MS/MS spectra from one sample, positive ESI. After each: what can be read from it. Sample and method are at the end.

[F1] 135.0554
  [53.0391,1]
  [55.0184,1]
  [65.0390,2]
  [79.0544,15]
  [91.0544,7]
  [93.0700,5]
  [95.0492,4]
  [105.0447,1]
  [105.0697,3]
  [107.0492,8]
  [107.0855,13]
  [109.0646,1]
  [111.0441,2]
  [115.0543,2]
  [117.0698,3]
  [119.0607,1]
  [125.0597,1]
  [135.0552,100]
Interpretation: Fragments: 95.0492 C6H7O+, 79.0544 C6H7+. Ion C7H7N2O+, likely [M+H]+ of C7H6N2O; structure open. Elutes at 0.9 min.

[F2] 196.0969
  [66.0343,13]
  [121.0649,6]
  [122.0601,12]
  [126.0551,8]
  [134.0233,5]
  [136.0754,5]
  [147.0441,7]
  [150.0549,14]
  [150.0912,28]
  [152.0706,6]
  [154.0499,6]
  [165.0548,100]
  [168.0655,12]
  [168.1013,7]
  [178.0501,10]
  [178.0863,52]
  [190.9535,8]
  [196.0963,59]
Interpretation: Losses from the precursor: H2O to 178.0863, CH5N to 165.0548, CH2O2 to 150.0912, C2H6O to 150.0549. Fragments: 178.0863 C10H12NO2+, 165.0548 C9H9O3+. Tentatively N-Methyltyrosine, CNC(Cc1ccc(O)cc1)C(=O)O or a related isomer (C10H13NO3, [M+H]+). Elutes at 0.8 min.
Ranked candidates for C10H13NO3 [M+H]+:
N-Methyltyrosine, CNC(Cc1ccc(O)cc1)C(=O)O 0.43
something else 0.57

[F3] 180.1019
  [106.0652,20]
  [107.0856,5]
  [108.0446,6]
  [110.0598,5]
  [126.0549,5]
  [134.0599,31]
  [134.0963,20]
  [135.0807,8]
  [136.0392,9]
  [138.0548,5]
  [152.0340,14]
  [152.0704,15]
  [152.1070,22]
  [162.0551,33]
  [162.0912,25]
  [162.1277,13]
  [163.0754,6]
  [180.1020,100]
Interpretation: Losses from the precursor: H2O to 162.0912, CO to 152.1070, CH2O2 to 134.0963, C2H6O to 134.0599. Main product ions: 162.0912 C10H12NO+, 152.1070 C9H14NO+, 134.0599 C8H8NO+, 106.0652 C7H8N+. Ion C10H14NO2+, likely [M+H]+ of C10H13NO2; structure open. Elutes at 0.8 min.

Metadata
Source given for the study: environmental samples
MS platform: Q Exactive
Method: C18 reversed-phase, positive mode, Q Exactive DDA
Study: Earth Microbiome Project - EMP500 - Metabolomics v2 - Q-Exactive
